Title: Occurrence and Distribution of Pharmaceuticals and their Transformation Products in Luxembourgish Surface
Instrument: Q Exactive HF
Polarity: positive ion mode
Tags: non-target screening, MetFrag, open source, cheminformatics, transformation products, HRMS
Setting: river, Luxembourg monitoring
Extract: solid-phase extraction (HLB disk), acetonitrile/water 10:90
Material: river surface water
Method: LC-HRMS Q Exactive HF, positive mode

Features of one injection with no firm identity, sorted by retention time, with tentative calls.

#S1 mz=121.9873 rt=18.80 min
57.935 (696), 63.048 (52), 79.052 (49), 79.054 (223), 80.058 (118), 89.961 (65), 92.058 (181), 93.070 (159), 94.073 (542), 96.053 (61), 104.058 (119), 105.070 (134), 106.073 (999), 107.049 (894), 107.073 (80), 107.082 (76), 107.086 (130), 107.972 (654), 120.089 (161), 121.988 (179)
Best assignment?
Likely inorganic or metal-containing ion. A better scan would help confirm this. Confidence 0.78.

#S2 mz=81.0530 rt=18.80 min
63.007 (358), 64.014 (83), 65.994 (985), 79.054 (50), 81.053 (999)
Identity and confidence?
Best ion formula, uncertain: C5H6N+. The selected precursor is its M+1 isotope peak.

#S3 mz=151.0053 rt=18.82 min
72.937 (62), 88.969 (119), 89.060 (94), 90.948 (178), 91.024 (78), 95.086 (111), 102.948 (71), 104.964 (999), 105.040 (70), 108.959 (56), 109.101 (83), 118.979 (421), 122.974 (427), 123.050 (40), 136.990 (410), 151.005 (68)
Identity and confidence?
Reads as iron adduct ion (FeC3H11O3+). Confidence 0.97.

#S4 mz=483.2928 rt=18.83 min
215.089 (199, C8H16NaO5+), 217.105 (258, C8H18NaO5+), 275.110 (999, C10H20NaO7+), 407.277 (594, C22H40NaO5+ (loss of C2H4O3))
What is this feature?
Ion C24H44NaO8+, likely [M+Na]+ of C24H44O8; structure open. Confidence 0.78.

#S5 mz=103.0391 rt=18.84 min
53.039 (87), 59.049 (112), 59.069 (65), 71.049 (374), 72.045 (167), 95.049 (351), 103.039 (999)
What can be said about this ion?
Ion C4H7O3+, likely [M+H]+ of C4H6O3; structure open.

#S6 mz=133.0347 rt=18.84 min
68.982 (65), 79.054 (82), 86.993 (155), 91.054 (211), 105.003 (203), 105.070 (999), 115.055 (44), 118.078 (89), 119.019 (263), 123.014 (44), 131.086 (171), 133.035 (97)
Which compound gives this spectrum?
Reads as magnesium adduct ion (MgC3H9O4+). A better scan would help confirm this. Confidence 0.81.

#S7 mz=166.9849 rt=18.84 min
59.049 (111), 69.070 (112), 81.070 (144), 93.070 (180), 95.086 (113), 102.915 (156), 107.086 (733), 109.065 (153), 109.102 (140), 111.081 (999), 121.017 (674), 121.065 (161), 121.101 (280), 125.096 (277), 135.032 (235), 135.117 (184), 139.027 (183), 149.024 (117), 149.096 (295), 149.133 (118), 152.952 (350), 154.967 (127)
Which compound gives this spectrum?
Likely inorganic or metal-containing ion. A better scan would help confirm this. Confidence 0.78.

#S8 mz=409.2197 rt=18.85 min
135.117 (124, C10H15+), 143.032 (999, C4H8NaO4+), 333.204 (119, C18H30NaO4+ (loss of C2H4O3))
What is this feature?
Ion C20H34NaO7+, likely [M+Na]+ of C20H34O7; structure open. Confidence 0.82.
